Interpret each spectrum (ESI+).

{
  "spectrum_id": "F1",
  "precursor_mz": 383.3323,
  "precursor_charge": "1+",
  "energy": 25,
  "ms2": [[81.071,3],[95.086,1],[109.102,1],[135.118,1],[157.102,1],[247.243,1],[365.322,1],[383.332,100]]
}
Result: [M+H]+ of C27H42O; best candidate, uncertain: 3,5-cholestadien-7-one, CC(C)CCCC(C)C1CCC2C3C(=O)C=C4C=CCCC4(C)C3CCC12C. RT 8.7 min.
Peaks: 383.332 precursor; 365.322 C27H41+; 157.102 C12H13+; 135.118 C10H15+; 109.102 C8H13+; 95.086 C7H11+; 81.071 C6H9+
Ranked candidates: 3,5-cholestadien-7-one, CC(C)CCCC(C)C1CCC2C3C(=O)C=C4C=CCCC4(C)C3CCC12C as [M+H]+ 0.51; CC(C)CCCC(C)C1CCC2C3=CC=C4CC(=O)CCC4(C)C3CCC21C as [M+H]+ 0.13; 7-Oxocholesterol, CC(C)CCCC(C)C1CCC2C3C(=O)C=C4CC(O)CCC4(C)C3CCC12C as [M+H-H2O]+ 0.04; CC(C)CCCC(C)C1CCC2C3C(C=O)=C4C=CCCC4(C)C3CCC12C as [M+H]+ 0.04; other 0.28

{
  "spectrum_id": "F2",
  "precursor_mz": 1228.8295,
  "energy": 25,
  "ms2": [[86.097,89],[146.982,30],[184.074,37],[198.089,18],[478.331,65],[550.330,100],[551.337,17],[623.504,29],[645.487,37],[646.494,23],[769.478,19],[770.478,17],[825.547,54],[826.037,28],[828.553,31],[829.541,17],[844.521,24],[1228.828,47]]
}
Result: Fragments with one fitting formula: 86.097 C5H12N+. No confident formula. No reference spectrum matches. RT 8.8 min.

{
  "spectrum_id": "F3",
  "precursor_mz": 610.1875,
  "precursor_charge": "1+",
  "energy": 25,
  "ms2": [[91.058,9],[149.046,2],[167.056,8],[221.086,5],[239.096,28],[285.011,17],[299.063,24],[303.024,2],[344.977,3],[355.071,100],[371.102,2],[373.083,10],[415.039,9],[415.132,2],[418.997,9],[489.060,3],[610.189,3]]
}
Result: Reads as siloxane background ion. RT 8.8 min.

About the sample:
Organism or sample type: Mus musculus
MS platform: Thermo Q Exactive Plus Orbitrap
Study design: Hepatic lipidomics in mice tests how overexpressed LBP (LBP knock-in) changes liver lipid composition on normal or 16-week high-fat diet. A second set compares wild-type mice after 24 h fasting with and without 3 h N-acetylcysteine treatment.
Sample: genotype: LBP overexpression knock-in (LBP KI/KI); material: liver; time: 16 weeks; treatment: normal diet; method: positive mode, reversed phase C18
Title: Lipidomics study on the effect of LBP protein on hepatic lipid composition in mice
